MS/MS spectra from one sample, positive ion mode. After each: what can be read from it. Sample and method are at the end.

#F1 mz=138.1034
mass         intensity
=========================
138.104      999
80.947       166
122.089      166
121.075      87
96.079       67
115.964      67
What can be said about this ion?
Tentative composition C7H12N3+. A better scan would help confirm this. It comes off at 14.1 min.

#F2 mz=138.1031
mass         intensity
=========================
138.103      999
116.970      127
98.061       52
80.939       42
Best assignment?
Tentative composition C7H12N3+. A better scan would help confirm this. It comes off at 14.1 min.

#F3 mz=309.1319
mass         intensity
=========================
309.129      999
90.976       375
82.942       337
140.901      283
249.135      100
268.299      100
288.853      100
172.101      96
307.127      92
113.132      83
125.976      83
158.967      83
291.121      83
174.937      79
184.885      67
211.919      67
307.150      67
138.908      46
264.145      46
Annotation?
Neutral losses: H2O to 291.121. Low-mass fragments fit 113.132 C8H17+. It comes off at 14.1 min.

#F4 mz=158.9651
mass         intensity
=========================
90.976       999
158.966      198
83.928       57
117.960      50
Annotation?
Probably not a sample metabolite as such: salt cluster ion, C2H2O4Na3+. A better scan would help confirm this. It comes off at 14.1 min.

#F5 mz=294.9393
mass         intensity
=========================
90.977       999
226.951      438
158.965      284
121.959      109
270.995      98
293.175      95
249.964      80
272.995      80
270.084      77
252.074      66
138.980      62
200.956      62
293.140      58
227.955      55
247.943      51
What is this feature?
Probably not a sample metabolite as such: salt cluster ion, C4O4F6Na3+. It comes off at 14.1 min.

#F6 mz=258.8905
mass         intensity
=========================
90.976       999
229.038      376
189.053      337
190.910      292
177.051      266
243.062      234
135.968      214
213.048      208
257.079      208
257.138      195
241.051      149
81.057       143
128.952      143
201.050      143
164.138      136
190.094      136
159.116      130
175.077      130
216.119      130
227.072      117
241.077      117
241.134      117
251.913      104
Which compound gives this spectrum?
Probably not a sample metabolite as such: salt cluster ion, CH5O4Cl2Na3K+. A better scan would help confirm this. It comes off at 14.2 min.

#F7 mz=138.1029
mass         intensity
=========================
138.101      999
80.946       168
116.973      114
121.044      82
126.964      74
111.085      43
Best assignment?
Tentative composition C7H12N3+. It comes off at 14.1 min.

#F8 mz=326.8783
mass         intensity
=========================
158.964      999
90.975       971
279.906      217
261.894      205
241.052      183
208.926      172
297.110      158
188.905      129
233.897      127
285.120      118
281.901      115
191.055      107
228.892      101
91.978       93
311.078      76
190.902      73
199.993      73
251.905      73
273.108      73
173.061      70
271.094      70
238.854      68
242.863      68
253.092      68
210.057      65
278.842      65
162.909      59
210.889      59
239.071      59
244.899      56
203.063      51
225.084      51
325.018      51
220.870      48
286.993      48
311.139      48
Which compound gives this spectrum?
Likely inorganic or metal-containing ion. A better scan would help confirm this. It comes off at 14.2 min.

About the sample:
Organism: Citrus sinensis
MS platform: maXis 4G
Preparation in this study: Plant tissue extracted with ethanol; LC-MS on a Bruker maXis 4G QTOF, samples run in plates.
Run details: genotype: rootstock: Swingle; hlb disease rating: 1; material: Roots; strain: Hamlin
Title: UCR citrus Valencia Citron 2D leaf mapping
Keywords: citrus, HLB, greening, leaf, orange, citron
